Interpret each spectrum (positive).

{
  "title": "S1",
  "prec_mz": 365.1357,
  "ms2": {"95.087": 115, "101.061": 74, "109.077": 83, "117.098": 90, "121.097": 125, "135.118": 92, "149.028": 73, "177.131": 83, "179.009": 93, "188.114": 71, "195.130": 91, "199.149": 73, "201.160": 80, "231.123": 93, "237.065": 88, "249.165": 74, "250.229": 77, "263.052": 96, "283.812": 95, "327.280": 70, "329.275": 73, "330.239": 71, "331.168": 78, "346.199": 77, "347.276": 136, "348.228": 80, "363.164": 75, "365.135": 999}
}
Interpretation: The ion is C20H22NaO5+. This ion alone may not settle the call. Eluted at 344 s.

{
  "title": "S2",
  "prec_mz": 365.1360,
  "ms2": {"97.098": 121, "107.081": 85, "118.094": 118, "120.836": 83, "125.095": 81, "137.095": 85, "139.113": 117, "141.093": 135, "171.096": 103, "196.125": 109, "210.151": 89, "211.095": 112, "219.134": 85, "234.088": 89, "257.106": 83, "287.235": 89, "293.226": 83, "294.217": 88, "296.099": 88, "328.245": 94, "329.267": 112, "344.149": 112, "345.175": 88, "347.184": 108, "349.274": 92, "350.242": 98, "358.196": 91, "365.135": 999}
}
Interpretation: The ion is C20H22NaO5+. This ion alone may not settle the call. Eluted at 343 s.

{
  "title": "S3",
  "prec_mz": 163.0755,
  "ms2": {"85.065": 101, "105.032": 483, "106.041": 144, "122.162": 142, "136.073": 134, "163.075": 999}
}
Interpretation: The ion is C10H11O2+. This scan alone may not settle the call. Eluted at 312 s.

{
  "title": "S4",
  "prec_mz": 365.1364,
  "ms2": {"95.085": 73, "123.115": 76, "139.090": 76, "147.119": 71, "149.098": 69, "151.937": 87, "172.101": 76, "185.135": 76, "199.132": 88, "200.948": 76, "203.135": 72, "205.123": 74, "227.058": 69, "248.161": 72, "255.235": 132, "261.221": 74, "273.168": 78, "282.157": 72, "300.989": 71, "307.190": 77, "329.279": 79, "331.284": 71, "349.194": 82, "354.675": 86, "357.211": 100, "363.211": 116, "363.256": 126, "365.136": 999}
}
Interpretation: The ion is C20H22NaO5+. This ion alone may not settle the call. Eluted at 345 s.

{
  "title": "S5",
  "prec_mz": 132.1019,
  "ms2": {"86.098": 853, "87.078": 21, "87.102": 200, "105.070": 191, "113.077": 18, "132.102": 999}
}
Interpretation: Ion formula probably C6H14NO2+. This scan alone may not settle the call. Eluted at 333 s.

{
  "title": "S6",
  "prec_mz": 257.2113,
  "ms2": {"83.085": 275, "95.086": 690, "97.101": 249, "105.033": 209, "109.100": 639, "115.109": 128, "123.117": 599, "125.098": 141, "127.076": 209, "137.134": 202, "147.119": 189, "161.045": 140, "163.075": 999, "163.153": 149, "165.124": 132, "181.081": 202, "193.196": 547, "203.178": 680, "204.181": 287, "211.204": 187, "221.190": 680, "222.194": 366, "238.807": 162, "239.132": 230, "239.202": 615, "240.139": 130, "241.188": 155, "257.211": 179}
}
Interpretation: The ion is C15H29O3+. Eluted at 341 s.

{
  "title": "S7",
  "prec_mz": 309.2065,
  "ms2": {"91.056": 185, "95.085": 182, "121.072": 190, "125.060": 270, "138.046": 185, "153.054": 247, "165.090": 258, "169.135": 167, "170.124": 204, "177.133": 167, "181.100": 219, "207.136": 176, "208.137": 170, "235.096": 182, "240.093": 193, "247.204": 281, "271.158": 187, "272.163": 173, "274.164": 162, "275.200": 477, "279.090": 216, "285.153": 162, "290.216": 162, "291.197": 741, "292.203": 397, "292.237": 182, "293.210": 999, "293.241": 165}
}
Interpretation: The ion is C18H29O4+. Much of the strong signal is not assigned to this ion. Eluted at 358 s.

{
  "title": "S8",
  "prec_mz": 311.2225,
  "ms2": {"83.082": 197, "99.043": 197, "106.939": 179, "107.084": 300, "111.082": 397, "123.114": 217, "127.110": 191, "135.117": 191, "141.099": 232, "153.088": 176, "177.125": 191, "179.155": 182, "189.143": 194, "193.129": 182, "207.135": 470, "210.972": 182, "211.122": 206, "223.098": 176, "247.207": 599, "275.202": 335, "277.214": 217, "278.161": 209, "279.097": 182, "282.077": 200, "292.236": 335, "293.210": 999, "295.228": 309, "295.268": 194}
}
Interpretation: Mass differences fit CH2O2 + H2O to 247.207. By mass alone: 135.117 C10H15+. Eluted at 349 s.

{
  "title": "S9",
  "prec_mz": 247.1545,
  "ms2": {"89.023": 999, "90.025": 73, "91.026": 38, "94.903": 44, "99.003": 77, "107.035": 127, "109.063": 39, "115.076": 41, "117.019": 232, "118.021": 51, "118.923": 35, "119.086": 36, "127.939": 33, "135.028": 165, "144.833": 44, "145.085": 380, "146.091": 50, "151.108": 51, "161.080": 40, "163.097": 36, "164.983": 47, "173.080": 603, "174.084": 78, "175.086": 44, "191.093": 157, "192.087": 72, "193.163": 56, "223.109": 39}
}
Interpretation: C12H23O5+; most likely C12H22O5 as [M+H]+. No structure assigned. This scan alone may not settle the call. Eluted at 293 s.
Chance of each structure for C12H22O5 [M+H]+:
- dibutyl (s)-malate, CCCCOC(=O)CC(O)C(=O)OCCCC, p=17%
- not listed, p=83%
Peaks:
- 89.023 C3H5O3+
- 115.076 C6H11O2+
- 145.085 C7H13O3+
- 173.080 C8H13O4+

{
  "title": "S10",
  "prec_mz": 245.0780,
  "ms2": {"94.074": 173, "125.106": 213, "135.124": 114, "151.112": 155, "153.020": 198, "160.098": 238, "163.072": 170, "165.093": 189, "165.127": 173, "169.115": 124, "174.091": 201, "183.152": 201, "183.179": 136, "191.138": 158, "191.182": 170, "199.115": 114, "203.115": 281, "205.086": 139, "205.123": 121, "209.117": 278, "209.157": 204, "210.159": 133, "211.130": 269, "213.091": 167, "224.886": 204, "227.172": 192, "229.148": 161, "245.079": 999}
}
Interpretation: Ion formula probably C12H14NaO4+. This scan alone may not settle the call. Much of the strong signal is not assigned to this ion. Eluted at 283 s.

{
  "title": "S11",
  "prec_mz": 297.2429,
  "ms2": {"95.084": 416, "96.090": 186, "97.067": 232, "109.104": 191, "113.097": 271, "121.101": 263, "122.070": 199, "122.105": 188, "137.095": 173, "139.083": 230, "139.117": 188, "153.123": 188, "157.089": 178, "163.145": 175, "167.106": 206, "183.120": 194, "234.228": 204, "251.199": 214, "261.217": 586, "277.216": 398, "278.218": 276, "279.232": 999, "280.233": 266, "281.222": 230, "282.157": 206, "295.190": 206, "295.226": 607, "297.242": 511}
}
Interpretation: The ion is C18H33O3+. Much of the strong signal is not assigned to this ion. Eluted at 317 s.

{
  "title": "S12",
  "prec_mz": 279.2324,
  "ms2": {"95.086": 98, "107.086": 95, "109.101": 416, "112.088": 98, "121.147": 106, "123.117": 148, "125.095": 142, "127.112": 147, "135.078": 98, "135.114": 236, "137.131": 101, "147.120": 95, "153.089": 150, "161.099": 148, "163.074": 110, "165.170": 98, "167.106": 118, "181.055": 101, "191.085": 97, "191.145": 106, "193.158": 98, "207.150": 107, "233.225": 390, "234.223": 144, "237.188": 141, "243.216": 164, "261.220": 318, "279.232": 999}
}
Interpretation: Ion formula probably C18H31O2+. This scan alone may not settle the call. Eluted at 300 s.

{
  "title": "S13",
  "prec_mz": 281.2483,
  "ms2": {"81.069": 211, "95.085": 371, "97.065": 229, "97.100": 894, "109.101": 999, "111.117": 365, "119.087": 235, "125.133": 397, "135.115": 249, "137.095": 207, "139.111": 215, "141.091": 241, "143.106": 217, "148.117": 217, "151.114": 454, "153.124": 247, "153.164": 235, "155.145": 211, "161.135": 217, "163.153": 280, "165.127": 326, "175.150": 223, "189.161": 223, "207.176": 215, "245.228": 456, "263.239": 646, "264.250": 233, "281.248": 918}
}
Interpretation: The ion is C18H33O2+. Eluted at 334 s.

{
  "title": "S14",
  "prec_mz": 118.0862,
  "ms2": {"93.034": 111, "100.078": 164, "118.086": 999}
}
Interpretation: Ion formula probably C5H12NO2+. Eluted at 292 s.

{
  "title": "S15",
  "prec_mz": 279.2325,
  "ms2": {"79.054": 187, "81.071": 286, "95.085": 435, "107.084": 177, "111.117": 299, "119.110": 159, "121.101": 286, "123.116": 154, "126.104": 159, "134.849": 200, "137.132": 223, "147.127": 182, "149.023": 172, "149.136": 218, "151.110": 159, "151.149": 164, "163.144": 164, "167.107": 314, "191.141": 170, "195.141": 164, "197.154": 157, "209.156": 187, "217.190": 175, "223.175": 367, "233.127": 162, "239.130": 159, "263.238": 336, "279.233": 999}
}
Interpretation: The ion is C18H31O2+. Eluted at 364 s.

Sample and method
Sample origin: Homo sapiens
Mass spectrometer: maXis
Preparation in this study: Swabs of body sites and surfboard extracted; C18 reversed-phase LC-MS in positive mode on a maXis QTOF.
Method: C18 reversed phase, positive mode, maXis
Project: Surferbiome Ireland
